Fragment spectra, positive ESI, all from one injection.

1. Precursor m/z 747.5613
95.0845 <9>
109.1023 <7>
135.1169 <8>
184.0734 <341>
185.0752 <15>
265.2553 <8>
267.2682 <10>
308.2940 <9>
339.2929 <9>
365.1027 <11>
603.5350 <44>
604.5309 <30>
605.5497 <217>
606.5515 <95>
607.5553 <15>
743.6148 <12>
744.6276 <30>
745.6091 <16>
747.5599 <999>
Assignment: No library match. Candidate ion formulas, none certain: C40H80N2O8P+ (73% of fragment height). Retention 580 s.

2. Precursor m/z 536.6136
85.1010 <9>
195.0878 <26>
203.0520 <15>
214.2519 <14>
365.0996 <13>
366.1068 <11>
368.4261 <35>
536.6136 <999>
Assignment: Tentative composition C37H78N+. Retention 590 s.

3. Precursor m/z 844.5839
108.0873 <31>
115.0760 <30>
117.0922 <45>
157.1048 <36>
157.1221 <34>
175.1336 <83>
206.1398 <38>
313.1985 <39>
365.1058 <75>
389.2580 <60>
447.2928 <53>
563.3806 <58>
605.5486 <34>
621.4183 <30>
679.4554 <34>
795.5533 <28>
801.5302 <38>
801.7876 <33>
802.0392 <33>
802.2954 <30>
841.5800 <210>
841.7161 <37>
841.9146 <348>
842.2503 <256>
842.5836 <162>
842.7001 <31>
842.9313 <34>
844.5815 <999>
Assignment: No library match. No confident formula. By mass alone: 157.1221 C9H17O2+, 115.0760 C6H11O2+. Retention 630 s.

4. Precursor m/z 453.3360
187.0371 <999> [C9H8NaO3+]
188.0370 <66>
205.0472 <47>
453.3334 <171> [C28H46NaO3+ precursor]
Assignment: Tentative composition C28H46NaO3+. Confidence 0.58. Retention 641 s.
Structure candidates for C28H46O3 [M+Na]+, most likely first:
11% Cc1c(O)cc2c(c1C=O)OC(C)(CCCC(C)CCCC(C)CCCC(C)C)CC2
10% Cc1cc(O)c(C=O)c2c1OC(C)(CCCC(C)CCCC(C)CCCC(C)C)CC2
6% CC(=O)c1c(O)ccc2c1OC(C)(CCCC(C)CCCC(C)CCCC(C)C)CC2
4% CC(=O)c1cc2c(cc1O)OC(C)(CCCC(C)CCCC(C)CCCC(C)C)CC2
69% none of these

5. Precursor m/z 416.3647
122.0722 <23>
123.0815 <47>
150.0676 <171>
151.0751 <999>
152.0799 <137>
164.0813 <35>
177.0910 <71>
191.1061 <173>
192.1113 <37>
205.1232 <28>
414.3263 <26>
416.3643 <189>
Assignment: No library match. Candidate ion formulas, none certain: C24H51NO2P+ (56% of fragment height). Retention 652 s.

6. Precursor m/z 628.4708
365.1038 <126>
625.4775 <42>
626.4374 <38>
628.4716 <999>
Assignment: Tentative composition C34H66N3O5S+. Retention 724 s.

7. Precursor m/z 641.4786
289.1652 <16> [C14H25O6+]
323.2932 <15> [C21H39O2+]
345.1910 <10>
365.1063 <20>
641.4776 <999> [C40H65O6+ precursor]
Assignment: Tentative composition C40H65O6+. A better scan would help confirm this. Confidence 0.72. Retention 735 s.

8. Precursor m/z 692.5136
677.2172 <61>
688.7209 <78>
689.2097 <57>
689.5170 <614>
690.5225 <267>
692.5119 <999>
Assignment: Reads as inorganic or metal-containing ion. Confidence 0.65. Retention 760 s.

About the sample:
Source given for the study: food metagenome
Acquired on: maXis
Sample: material: Salad_dressing_NFS_for_salads; method: C18 RP-UHPLC, positive mode, maXis Impact; extract: ethanol
Title: GFOP - Food - Plate8 normalLQ
